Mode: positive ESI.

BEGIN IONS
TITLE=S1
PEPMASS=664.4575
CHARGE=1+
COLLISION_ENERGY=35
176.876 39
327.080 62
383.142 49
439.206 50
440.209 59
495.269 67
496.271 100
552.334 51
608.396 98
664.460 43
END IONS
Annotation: Mass differences fit C4H8 to 608.396. The ion is C42H64O4P+. The selected precursor is its M+1 isotope peak. Observed at 1199 s.

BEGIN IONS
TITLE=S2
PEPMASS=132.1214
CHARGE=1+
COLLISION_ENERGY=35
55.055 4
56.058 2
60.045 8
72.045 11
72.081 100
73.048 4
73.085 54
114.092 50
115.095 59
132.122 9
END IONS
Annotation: Mass differences fit NH3 to 115.095. C6H14N2O, seen as [M+H]+; assigned to N-acetylputrescine, CC(=O)NCCCCN. The selected precursor is its M+1 isotope peak. Estimated probability 0.93. Observed at 407 s.

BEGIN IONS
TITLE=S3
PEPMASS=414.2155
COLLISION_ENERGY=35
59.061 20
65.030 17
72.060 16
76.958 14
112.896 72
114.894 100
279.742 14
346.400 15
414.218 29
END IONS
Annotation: Ion formula probably C21H33KN3O3+. This ion alone may not settle the call. Some main peaks are unassigned, so the spectrum may be mixed. Observed at 1343 s.

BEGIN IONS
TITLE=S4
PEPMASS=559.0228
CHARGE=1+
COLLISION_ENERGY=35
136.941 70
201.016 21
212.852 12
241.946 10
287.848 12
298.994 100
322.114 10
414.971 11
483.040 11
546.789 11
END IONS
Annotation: Ion formula probably C12H26KO18P2+. This ion alone may not settle the call. Observed at 381 s.

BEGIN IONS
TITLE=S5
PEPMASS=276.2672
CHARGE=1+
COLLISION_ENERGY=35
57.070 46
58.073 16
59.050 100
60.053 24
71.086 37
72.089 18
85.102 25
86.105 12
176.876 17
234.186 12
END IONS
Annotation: No annotation. Observed at 760 s.

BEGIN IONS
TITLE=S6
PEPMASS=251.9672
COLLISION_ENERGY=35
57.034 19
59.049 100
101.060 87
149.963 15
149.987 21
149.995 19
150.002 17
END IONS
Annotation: No confident match or formula. Observed at 353 s.

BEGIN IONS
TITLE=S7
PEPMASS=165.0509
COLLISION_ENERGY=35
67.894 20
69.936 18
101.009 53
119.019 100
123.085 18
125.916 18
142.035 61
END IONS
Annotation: Probably not a sample metabolite as such: magnesium adduct ion, MgC6H9N2O2+. Estimated probability 0.65. Observed at 514 s.

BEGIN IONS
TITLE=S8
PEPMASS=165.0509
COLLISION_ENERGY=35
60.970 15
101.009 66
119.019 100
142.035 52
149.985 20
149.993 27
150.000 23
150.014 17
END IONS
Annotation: Probably not a sample metabolite as such: magnesium adduct ion, MgC6H9N2O2+. Estimated probability 0.65. Observed at 594 s.

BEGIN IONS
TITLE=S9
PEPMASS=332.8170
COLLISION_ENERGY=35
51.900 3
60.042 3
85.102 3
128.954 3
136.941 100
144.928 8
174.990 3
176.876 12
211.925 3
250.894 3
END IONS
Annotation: Likely inorganic or metal-containing ion. Estimated probability 0.65. The spectrum may be mixed. Observed at 433 s.

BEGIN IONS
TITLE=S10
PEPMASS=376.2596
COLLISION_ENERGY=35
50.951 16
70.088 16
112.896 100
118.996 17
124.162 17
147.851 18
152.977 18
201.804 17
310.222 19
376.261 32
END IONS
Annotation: Ion formula probably C21H34N3O3+. This ion alone may not settle the call. Some main peaks are unassigned, so the spectrum may be mixed. Observed at 1360 s.

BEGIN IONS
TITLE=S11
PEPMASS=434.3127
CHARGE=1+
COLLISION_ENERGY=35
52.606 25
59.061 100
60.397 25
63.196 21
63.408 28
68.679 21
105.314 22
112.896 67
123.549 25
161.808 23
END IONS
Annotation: Ion formula probably C23H40N5O3+. This ion alone may not settle the call. Some main peaks are unassigned, so the spectrum may be mixed. Observed at 1343 s.

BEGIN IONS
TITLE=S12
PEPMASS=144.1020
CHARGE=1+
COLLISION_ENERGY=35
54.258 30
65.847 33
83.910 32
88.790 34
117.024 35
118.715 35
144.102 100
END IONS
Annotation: The ion is C7H14NO2+. This scan alone may not settle the call. Some main peaks are unassigned, so the spectrum may be mixed. Observed at 321 s.

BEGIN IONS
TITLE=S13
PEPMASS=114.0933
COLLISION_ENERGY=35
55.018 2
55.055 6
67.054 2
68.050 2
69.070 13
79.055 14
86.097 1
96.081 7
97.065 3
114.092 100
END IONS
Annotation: Ion C6H12NO+, likely [M+H]+ of C6H11NO; structure open. Estimated probability 0.84. Observed at 760 s.

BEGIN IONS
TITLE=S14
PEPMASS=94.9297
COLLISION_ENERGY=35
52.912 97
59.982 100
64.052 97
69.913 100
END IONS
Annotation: Likely inorganic or metal-containing ion. Estimated probability 0.65. Observed at 952 s.

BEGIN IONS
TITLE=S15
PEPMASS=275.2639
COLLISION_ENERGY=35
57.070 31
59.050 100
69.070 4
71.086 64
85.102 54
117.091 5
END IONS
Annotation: Not annotated. Observed at 759 s.

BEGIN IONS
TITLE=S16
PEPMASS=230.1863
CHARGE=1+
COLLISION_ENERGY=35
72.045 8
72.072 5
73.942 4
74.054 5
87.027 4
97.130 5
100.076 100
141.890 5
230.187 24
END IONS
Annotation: Ion formula probably C11H24N3O2+. Estimated probability 0.68. Observed at 391 s.

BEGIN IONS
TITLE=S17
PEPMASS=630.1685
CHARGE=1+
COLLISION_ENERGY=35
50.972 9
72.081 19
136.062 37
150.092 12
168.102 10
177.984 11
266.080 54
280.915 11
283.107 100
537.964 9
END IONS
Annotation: Ion C19H34N7O13P2+, likely [M+H]+ of C19H33N7O13P2; structure open. Estimated probability 0.87. Observed at 406 s.
Ranked candidates for C19H33N7O13P2 [M+H]+: 14% NCCCCNC1OC(COP(=O)(O)OP(=O)(O)OCC2OC(n3cnc4c(N)ncnc43)C(O)C2O)C(O)C1O (in silico) | 3% NCCCCNCC(=O)C(O)C(O)COP(=O)(O)OP(=O)(O)OCC1OC(n2cnc3c(N)ncnc32)C(O)C1O (in silico) | 83% something else

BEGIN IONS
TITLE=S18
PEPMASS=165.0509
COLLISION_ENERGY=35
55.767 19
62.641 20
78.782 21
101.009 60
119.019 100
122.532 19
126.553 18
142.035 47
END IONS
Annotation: Probably not a sample metabolite as such: magnesium adduct ion, MgC6H9N2O2+. Estimated probability 0.65. Observed at 489 s.

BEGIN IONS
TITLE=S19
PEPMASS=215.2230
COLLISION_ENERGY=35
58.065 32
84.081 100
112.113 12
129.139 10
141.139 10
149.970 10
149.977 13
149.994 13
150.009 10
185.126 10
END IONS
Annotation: Ion C11H27N4+, likely [M+H]+ of C11H26N4; structure open. Estimated probability 0.86. The spectrum may be mixed. Observed at 415 s.
Ranked candidates for C11H26N4 [M+H]+: 13% 1,4,8,12-tetrazacyclopentadecane, C1CNCCCNCCNCCCNC1 | 12% C=NCCCNCCCCNCCCN | 6% CN1CCCNCCNCCCNCC1 | 4% 2-methyl-1,4,8,11-tetrazacyclotetradecane, CC1CNCCCNCCNCCCN1 | 3% 5-methyl-1,4,8,11-tetrazacyclotetradecane, CC1CCNCCNCCCNCCN1 | 62% something else

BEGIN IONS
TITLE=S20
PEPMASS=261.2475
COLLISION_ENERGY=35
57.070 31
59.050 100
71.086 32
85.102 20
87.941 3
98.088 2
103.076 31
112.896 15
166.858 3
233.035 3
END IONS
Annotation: Unassigned. Observed at 760 s.

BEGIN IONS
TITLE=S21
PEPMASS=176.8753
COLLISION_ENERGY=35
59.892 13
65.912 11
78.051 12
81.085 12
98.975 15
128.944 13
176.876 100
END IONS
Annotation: Likely inorganic or metal-containing ion. Estimated probability 0.65. Observed at 867 s.

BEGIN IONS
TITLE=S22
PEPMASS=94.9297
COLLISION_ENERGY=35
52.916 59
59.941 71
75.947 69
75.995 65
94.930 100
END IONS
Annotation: Likely inorganic or metal-containing ion. Estimated probability 0.65. Observed at 765 s.

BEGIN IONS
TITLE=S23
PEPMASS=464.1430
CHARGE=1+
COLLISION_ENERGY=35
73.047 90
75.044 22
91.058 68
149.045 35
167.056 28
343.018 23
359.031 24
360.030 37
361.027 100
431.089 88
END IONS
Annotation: No confident match or formula. Observed at 677 s.

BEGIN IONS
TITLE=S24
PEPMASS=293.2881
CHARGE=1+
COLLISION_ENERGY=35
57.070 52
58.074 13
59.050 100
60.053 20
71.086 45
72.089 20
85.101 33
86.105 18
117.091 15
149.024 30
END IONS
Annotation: Ion C16H38NO3+, likely [M+NH4]+ of C16H34O3; structure open. The selected precursor is its M+1 isotope peak. Estimated probability 0.89. Observed at 399 s.

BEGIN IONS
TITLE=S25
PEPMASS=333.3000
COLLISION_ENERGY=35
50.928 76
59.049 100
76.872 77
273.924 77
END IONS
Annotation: Ion formula probably C19H41O4+. Some main peaks are unassigned, so the spectrum may be mixed. Observed at 622 s.

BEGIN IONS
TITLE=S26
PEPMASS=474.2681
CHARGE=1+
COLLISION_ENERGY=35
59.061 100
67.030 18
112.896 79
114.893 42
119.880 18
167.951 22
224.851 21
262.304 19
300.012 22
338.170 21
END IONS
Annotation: No annotation. Observed at 334 s.

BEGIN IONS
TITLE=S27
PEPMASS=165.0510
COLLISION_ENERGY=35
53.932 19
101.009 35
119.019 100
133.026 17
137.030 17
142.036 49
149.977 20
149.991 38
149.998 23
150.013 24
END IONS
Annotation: Probably not a sample metabolite as such: magnesium adduct ion, MgC6H9N2O2+. Estimated probability 0.65. Observed at 633 s.

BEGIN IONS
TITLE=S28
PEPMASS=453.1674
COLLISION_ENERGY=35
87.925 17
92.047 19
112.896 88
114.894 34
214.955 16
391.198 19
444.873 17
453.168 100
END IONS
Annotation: Ion formula probably C24H30KO6+. This ion alone may not settle the call. Some main peaks are unassigned, so the spectrum may be mixed. Observed at 333 s.

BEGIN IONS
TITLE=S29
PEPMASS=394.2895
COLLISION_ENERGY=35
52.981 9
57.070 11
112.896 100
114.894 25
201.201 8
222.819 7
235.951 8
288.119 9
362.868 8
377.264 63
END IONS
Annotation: Mass differences fit NH3 to 377.264. Ion formula probably C21H37N4O3+. The selected precursor is its M+1 isotope peak. The spectrum may be mixed. Observed at 1349 s.

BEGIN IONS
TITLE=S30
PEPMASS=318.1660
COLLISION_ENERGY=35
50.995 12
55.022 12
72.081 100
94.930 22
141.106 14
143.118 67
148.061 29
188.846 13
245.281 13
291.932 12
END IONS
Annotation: [M+H]+ of C13H23N3O6; a weak lead is Ala-Val-Glu, CC(N)C(=O)NC(C(=O)NC(CCC(=O)O)C(=O)O)C(C)C or something close to it. Estimated probability 0.51. Observed at 360 s.
Ranked candidates for C13H23N3O6 [M+H]+: 35% Ala-Val-Glu, CC(N)C(=O)NC(C(=O)NC(CCC(=O)O)C(=O)O)C(C)C | 20% Val-Ala-Glu, CC(NC(=O)C(N)C(C)C)C(=O)NC(CCC(=O)O)C(=O)O | 6% Val-Glu-Ala, CC(NC(=O)C(CCC(=O)O)NC(=O)C(N)C(C)C)C(=O)O | 39% something else

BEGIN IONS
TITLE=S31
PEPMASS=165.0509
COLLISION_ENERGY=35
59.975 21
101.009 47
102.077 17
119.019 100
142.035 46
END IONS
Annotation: Probably not a sample metabolite as such: magnesium adduct ion, MgC6H9N2O2+. Estimated probability 0.65. Observed at 723 s.

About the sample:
Sample origin: Vibrio cholerae
MS platform: Thermo Fusion Orbitrap
Method: hilic pos
Material: bacterial cells
Strain: N16961 background
Sample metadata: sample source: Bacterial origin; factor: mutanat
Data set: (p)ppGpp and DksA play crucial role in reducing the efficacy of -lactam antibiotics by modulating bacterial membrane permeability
